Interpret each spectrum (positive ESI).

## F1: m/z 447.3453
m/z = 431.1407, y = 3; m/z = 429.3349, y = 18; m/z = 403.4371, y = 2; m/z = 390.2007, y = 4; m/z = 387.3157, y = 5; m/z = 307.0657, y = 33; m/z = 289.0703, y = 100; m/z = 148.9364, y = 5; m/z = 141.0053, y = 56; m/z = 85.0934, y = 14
Ion formula probably C28H47O4+. Much of the strong signal is not assigned to this ion. It comes off at 85.8 min.

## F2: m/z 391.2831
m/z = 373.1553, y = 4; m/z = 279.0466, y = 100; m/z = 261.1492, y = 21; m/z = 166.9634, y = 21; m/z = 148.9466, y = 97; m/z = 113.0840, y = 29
Ion formula probably C24H39O4+. Much of the strong signal is not assigned to this ion. It comes off at 88.5 min.

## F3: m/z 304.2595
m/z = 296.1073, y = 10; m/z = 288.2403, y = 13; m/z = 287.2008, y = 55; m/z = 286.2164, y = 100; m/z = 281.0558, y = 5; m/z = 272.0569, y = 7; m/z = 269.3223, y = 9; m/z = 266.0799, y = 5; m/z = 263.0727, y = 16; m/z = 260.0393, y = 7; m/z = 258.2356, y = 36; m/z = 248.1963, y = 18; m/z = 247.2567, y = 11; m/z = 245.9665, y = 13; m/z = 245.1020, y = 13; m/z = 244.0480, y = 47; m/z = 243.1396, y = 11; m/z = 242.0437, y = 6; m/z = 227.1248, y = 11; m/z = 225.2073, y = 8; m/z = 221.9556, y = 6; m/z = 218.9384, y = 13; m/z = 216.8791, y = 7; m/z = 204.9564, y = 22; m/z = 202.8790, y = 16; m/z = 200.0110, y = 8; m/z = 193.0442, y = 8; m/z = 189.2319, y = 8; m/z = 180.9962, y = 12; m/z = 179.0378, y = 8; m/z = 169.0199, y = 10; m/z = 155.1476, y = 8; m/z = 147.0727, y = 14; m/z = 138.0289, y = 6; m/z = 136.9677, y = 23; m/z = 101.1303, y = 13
Ion formula probably C18H35NNaO+. This ion alone may not settle the call. Much of the strong signal is not assigned to this ion. It comes off at 90.1 min.

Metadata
Source: Mus musculus
Mass spectrometer: LTQ Orbitrap Velos
Study design: Lipidomics of C57BL/6J mouse cortex after infection with wild-type West Nile virus, an E218A mutant, or mock inoculation with PBS. Samples were collected at 1, 2, 4 and 6 days after infection with 5 mice per group.
Strain: C57BL/6J
Material: brain cortex
Method: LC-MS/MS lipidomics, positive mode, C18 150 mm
Treatment: mock (PBS)
Time: 1 days
Extract: MPLEx chloroform/methanol, lipid phase
Dataset: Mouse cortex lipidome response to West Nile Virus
